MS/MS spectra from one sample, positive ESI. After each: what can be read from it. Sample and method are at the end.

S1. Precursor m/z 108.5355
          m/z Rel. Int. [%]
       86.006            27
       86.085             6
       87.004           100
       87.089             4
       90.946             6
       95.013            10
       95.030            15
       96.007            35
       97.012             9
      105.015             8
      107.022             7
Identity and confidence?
No formula scored well. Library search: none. Retention 1.5 min.

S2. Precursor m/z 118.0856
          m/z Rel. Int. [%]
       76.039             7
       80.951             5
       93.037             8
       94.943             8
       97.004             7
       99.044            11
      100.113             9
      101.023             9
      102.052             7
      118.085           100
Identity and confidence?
Best ion formula, uncertain: C5H12NO2+. A better scan would help confirm this. Retention 0.7 min.

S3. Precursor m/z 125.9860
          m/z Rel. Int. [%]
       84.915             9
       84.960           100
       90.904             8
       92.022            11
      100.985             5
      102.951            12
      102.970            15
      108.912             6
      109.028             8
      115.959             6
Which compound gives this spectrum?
Probably not a sample metabolite as such: calcium adduct ion, CaC3H4NO2+. A better scan would help confirm this. Retention 5.3 min.

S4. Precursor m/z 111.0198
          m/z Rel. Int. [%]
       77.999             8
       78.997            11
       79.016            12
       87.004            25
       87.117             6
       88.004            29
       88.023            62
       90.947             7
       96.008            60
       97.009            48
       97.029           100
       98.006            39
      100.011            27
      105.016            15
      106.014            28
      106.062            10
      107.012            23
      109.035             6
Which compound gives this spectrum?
Best ion formula, uncertain: C2H8O3P+. A better scan would help confirm this. Much of the strong signal is not assigned to this ion. Retention 5.8 min.

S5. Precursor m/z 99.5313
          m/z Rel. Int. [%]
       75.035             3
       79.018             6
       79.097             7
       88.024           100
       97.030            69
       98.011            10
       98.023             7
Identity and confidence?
No formula scored well. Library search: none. Retention 5.2 min.

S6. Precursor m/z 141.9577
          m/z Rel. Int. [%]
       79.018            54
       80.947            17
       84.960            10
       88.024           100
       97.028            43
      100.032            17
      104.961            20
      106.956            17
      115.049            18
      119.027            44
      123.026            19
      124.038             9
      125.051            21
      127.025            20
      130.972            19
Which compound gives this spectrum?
No formula scored well. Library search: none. Retention 1.0 min.

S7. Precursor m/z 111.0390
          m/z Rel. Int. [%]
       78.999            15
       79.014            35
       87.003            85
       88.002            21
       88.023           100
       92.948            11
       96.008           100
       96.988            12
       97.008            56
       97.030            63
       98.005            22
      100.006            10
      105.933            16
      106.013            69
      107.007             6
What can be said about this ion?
Precursor loses CH4O to 79.014. No formula scored well. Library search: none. Retention 6.1 min.

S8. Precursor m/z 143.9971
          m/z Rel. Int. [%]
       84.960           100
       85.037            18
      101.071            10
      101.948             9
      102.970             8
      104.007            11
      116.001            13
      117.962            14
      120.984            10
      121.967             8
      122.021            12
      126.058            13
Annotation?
Likely inorganic or metal-containing ion. Retention 5.0 min.

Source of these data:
Species named by the depositors: Homo sapiens
MS platform: maXis
Run details: extract: SPE, 100% methanol elution; material: culture supernatant; method: C18 reverse phase, positive ESI, maXis Impact HD; setting: anaerobic; medium: brain heart infusion broth; strain: Porphyromonas sp. KLE1280
Title: HMP cultures full set
